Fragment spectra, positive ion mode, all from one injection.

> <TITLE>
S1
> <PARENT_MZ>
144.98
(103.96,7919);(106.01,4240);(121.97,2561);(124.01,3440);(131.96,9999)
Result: Likely inorganic or metal-containing ion. Confidence 0.80. tR 7.9 min.

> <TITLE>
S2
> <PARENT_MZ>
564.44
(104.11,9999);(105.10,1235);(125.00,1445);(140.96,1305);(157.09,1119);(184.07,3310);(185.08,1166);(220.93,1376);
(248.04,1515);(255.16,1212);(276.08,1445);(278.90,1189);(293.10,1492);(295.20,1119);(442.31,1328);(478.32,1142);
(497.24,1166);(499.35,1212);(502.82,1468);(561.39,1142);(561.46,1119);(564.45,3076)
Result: Best ion formula, uncertain: C30H63NO6P+. This scan alone may not settle the call. tR 8.0 min.

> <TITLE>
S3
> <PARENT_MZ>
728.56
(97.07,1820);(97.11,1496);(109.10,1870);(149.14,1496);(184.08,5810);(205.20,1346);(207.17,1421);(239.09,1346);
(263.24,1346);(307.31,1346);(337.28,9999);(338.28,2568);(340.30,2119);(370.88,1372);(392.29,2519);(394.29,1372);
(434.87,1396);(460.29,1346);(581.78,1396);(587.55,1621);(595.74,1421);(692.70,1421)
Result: Best ion formula, uncertain: C41H79NO7P+. tR 8.1 min.

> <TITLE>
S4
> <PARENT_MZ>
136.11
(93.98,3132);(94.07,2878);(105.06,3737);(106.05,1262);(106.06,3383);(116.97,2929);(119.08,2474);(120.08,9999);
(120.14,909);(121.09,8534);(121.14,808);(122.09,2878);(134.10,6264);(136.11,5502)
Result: Ion formula C9H14N+; adduct and structure open. This scan alone may not settle the call. tR 8.3 min.

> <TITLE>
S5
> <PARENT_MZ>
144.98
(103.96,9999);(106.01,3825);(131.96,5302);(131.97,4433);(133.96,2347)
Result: Likely inorganic or metal-containing ion. Confidence 0.65. tR 8.5 min.

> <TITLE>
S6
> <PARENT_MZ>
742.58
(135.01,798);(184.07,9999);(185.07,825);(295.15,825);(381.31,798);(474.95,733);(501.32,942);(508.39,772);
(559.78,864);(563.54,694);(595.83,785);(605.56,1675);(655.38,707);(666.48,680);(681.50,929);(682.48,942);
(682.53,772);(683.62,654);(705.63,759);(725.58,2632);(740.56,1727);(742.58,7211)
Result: Tentatively the lipid PC O-34:3 (C42H80NO7P, [M+H]+). Confidence 0.58. tR 8.7 min.

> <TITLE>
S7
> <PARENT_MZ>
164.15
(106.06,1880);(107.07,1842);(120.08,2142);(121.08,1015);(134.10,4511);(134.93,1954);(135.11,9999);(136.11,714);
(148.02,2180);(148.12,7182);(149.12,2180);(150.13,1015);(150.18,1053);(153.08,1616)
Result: Ion formula C11H18N+; adduct and structure open. This scan alone may not settle the call. tR 8.7 min.

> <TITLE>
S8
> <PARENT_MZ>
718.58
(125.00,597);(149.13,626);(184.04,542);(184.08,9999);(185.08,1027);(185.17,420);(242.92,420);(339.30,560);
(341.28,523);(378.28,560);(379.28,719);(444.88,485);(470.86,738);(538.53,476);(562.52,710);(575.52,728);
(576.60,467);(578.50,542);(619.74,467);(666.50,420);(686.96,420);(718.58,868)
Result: Best ion formula, uncertain: C40H81NO7P+. tR 8.8 min.

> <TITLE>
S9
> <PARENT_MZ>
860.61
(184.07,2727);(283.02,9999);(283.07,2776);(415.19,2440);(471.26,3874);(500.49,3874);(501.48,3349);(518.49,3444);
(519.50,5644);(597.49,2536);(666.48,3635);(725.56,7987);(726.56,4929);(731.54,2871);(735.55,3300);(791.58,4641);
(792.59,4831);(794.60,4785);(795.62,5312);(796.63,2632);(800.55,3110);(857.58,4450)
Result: Best ion formula, uncertain: C46H86NO13+. This scan alone may not settle the call. tR 8.8 min.

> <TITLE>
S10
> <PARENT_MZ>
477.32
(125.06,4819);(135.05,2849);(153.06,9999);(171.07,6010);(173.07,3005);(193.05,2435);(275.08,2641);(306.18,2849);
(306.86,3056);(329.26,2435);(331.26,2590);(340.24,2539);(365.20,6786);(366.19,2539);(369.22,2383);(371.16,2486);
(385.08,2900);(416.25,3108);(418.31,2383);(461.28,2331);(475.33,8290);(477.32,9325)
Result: Best ion formula, uncertain: C26H46NaO6+. This scan alone may not settle the call. tR 8.9 min.

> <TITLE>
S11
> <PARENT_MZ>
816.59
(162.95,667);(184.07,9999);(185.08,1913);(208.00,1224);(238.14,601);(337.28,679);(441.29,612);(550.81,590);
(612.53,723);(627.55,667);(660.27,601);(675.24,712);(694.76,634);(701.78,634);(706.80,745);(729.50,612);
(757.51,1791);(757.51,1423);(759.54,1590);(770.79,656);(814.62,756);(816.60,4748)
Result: Best ion formula, uncertain: C46H84NNaO7P+. This ion alone may not settle the call. Confidence 0.55. tR 8.9 min.

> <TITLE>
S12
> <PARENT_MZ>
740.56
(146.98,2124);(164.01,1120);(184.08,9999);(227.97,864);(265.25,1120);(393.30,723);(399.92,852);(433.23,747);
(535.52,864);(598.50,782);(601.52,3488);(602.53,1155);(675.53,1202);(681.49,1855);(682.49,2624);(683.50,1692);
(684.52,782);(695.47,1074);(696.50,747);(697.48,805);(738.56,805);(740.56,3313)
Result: Best ion formula, uncertain: C42H79NO7P+. This scan alone may not settle the call. tR 9.0 min.

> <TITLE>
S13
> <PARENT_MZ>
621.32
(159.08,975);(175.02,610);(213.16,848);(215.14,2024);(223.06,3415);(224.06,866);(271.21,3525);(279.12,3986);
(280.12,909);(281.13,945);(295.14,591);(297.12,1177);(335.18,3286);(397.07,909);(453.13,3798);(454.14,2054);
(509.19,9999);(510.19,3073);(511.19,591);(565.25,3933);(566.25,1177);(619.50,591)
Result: Best ion formula, uncertain: C33H51O7P2+. This scan alone may not settle the call. Confidence 0.69. tR 9.1 min.
Ranked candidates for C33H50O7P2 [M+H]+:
- CC(C)(C)c1ccc(OP2OCC3(CO2)COP(=O)(Oc2ccc(C(C)(C)C)cc2C(C)(C)C)OC3)c(C(C)(C)C)c1: 0.18
- something else: 0.82

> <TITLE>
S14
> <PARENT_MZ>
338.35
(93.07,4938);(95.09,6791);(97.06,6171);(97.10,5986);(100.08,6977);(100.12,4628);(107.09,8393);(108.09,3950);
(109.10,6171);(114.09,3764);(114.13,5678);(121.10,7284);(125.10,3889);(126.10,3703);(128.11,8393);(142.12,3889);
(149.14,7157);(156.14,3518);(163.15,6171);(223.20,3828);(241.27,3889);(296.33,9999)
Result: Best ion formula, uncertain: C22H44NO+. This scan alone may not settle the call. tR 9.1 min.

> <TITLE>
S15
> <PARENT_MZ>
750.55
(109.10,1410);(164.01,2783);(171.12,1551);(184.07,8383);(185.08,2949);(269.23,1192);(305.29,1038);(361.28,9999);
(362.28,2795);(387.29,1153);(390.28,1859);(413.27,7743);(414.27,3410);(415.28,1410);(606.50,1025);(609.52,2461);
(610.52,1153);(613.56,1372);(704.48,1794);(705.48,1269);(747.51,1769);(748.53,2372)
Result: Likely formula C43H78NO8P ([M+H-H2O]+, ion C43H77NO7P+). Class: Glycerophospholipids. Confidence 0.75. tR 9.2 min.

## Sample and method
Source: Homo sapiens
Instrument: maXis
Preparation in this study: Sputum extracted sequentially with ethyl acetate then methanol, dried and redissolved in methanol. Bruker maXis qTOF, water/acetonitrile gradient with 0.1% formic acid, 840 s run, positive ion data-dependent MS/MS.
Material: sputum
Clinical group: cystic fibrosis
Extract: ethyl acetate then methanol
Method: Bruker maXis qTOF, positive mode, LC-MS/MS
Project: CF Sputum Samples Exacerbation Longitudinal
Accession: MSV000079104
